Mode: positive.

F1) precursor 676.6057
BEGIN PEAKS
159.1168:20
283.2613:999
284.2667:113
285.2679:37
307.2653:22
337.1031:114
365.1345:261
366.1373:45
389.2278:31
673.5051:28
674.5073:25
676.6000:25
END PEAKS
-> Likely CCCCCCCCCCCCCCCC(=O)OCCOCCOCCOCCOCCOCCCCCCCCCCCCC or a close isomer (C39H78O7, [M+NH4]+). (p = 0.72). RT = 11.5 min.
Assigned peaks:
  283.2613: C18H35O2+
  676.6000: precursor
Chance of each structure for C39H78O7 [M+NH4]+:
  CCCCCCCCCCCCCCCC(=O)OCCOCCOCCOCCOCCOCCCCCCCCCCCCC: 0.72
  not listed: 0.28

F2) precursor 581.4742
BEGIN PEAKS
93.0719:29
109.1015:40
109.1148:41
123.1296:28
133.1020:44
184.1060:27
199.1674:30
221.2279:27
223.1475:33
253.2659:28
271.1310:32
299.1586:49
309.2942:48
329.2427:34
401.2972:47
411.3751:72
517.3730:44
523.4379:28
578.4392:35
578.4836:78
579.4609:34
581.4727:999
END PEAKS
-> Ion formula probably C33H66NaO6+. This ion alone may not settle the call. RT = 11.5 min

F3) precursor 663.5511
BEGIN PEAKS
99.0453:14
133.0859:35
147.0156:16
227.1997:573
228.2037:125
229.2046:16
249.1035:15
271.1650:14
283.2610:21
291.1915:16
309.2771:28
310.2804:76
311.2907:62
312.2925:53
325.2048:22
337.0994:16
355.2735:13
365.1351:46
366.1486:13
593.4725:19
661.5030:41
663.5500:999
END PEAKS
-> Ion formula probably C41H75O6+. A better scan would help confirm this. (p = 0.84). RT = 11.6 min.
Assigned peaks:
  227.1997: C14H27O2+
  309.2771: C20H37O2+
  663.5500: precursor

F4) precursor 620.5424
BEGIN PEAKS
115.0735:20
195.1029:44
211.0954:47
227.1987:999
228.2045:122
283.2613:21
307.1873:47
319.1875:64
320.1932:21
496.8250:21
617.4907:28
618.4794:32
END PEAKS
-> Tentatively CCCCCCCCCCCCCOCCOCCOCCOCCOCCOC(=O)CCCCCCCCCCC or a related isomer (C35H70O7, [M+NH4]+). (p = 0.57). RT = 11.6 min.
Assigned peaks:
  211.0954: C11H15O4+
  227.1987: C14H27O2+
Chance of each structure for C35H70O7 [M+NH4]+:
  CCCCCCCCCCCCCOCCOCCOCCOCCOCCOC(=O)CCCCCCCCCCC: 0.57
  not listed: 0.43

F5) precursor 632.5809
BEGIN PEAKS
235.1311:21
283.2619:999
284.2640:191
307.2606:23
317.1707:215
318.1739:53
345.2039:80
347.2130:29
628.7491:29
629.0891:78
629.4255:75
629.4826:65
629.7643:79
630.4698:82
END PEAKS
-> Ion C37H78NO6+, likely [M+NH4]+ of C37H74O6; structure open. (p = 0.74). RT = 11.6 min.
Assigned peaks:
  283.2619: C18H35O2+
Chance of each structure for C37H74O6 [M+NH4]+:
  CCCCCCCCCCCCCCCC(=O)OCCOCCOCCOCCOCCCCCCCCCCCCC: 0.30
  CCCCCCCCCCCCCCCCCCCCCCCCCCCCC(=O)OCCOCCOCCOCCO (in silico): 0.07
  not listed: 0.63

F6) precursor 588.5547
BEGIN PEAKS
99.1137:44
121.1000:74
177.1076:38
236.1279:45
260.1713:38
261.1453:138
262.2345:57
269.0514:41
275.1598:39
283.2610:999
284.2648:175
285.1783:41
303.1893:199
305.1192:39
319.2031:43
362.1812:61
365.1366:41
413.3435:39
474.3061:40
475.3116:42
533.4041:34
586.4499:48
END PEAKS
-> Ion C35H74NO5+, likely [M+NH4]+ of C35H70O5; structure open. A better scan would help confirm this. (p = 0.83). RT = 11.6 min.
Assigned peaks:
  121.1000: C9H13+
  283.2610: C18H35O2+
Chance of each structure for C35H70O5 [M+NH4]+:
  2-[2-(2-tridecoxyethoxy)ethoxy]ethyl hexadecanoate, CCCCCCCCCCCCCCCC(=O)OCCOCCOCCOCCCCCCCCCCCCC: 0.42
  not listed: 0.58

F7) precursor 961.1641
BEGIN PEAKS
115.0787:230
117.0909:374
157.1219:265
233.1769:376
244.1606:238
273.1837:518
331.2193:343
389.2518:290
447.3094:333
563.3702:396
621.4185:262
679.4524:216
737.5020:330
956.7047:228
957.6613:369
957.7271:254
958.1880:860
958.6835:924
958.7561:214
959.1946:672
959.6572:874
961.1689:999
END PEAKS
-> Small ions: 157.1219 C9H17O2+, 117.0909 C6H13O2+. Formula: undetermined. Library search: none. RT = 11.7 min

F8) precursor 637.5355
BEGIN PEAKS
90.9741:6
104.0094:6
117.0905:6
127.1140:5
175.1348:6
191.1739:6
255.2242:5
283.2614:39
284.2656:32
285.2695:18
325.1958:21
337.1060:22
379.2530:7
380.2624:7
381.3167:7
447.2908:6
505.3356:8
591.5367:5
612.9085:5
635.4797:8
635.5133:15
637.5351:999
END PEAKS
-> The ion is C37H74NaO6+. This ion alone may not settle the call. RT = 11.7 min

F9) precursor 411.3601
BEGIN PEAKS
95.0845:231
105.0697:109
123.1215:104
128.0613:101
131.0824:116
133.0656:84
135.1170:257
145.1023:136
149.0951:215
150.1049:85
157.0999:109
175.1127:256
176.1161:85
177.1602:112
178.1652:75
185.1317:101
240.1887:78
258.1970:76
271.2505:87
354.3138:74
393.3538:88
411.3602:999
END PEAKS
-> Ion formula probably C29H47O+. RT = 11.7 min

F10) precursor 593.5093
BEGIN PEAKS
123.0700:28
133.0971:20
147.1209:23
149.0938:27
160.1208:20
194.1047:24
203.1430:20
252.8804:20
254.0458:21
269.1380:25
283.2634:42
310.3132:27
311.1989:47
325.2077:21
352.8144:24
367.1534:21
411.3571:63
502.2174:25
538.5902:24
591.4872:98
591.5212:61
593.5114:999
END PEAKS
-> Ion formula probably C35H70NaO5+. This ion alone may not settle the call. RT = 11.7 min

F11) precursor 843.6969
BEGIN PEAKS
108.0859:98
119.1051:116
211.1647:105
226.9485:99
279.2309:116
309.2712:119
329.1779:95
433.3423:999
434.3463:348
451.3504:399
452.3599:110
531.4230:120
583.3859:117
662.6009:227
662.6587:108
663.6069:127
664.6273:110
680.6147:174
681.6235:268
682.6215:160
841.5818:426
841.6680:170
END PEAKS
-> Ion formula probably C58H92NaO2+. A better scan would help confirm this. RT = 11.8 min

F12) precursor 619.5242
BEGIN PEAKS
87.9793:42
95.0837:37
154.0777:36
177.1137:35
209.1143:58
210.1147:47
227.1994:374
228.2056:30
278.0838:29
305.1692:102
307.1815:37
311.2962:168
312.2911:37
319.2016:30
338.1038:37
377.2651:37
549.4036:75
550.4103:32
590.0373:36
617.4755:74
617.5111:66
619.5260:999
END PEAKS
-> Ion formula probably C37H72NaO5+. This ion alone may not settle the call. RT = 11.8 min

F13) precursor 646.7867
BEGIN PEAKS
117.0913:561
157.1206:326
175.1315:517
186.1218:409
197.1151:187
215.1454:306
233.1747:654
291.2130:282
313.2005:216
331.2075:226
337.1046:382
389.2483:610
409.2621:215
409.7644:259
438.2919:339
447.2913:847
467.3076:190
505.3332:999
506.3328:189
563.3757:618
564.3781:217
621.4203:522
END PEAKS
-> Small ions: 117.0913 C6H13O2+. Formula: undetermined. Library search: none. RT = 11.8 min

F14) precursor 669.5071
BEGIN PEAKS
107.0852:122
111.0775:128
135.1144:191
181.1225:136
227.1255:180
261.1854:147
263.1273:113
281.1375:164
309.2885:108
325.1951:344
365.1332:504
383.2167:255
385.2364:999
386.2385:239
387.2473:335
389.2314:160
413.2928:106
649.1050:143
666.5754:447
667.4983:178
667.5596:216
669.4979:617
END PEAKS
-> Small ions: 107.0852 C8H11+. Formula: undetermined. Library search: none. RT = 11.9 min

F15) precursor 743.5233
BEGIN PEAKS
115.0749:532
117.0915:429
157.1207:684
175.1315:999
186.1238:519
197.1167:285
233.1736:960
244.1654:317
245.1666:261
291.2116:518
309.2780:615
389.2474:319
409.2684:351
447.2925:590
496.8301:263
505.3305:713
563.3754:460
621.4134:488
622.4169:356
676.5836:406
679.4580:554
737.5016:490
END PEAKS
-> Small ions: 117.0915 C6H13O2+. Formula: undetermined. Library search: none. RT = 11.9 min

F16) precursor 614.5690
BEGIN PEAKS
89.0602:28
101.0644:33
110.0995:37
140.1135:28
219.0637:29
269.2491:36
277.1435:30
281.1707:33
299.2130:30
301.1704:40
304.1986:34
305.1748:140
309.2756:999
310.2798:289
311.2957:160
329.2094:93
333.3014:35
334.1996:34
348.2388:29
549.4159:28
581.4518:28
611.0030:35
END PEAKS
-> Ion C37H76NO5+, likely [M+NH4]+ of C37H72O5; structure open. Much of the strong signal is not assigned to this ion. RT = 11.9 min

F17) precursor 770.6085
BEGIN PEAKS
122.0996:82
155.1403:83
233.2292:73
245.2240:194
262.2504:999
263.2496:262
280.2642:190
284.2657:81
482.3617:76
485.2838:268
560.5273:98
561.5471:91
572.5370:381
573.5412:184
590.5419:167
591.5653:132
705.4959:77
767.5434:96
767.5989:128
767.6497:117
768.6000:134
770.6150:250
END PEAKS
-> Ion formula probably C44H84NO9+. RT = 11.9 min

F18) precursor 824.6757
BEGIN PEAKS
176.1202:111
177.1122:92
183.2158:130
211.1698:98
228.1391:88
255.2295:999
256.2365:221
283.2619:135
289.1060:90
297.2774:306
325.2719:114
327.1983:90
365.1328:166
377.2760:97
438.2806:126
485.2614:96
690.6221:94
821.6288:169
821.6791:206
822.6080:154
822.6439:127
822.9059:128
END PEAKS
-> Formula: undetermined. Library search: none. RT = 12.0 min

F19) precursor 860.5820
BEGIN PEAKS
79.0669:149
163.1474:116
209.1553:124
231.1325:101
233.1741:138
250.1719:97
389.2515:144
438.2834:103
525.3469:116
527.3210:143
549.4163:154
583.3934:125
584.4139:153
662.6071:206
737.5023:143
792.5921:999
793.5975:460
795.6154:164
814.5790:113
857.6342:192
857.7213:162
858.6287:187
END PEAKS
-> Neutral losses: CH2O2 to 814.5790. Small ions: 163.1474 C12H19+. Formula: undetermined. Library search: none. RT = 12.0 min

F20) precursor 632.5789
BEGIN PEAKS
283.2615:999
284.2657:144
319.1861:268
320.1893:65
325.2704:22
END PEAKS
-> Tentatively CCCCCCCCCCCCCCCC(=O)OCCOCCOCCOCCOCCCCCCCCCCCCC or a related isomer (C37H74O6, [M+NH4]+). Likely class: Fatty Acyls. (p = 0.52). RT = 12.1 min.
Assigned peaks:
  283.2615: C18H35O2+
Chance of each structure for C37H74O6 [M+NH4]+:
  CCCCCCCCCCCCCCCC(=O)OCCOCCOCCOCCOCCCCCCCCCCCCC: 0.39
  not listed: 0.61

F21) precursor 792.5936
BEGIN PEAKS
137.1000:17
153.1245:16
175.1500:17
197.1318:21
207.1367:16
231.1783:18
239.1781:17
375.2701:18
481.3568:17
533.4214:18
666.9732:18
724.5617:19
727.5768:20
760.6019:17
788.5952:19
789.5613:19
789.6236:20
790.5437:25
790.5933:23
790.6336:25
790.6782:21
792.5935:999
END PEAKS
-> The ion is C44H83NNaO9+. This ion alone may not settle the call. RT = 12.1 min

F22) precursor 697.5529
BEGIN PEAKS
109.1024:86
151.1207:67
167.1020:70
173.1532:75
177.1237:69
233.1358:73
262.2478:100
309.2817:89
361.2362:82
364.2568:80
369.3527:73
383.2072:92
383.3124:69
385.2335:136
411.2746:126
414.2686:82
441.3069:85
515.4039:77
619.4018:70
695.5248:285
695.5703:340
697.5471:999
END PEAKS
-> Small ions: 173.1532 C10H21O2+. Formula: undetermined. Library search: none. RT = 12.2 min

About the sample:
Organism: Homo sapiens
MS platform: maXis
Study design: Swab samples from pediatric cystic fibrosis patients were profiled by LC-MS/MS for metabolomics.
Method: maXis LC-MS/MS
Clinical group: pediatric cystic fibrosis
Project: Pediatric CF samples
MassIVE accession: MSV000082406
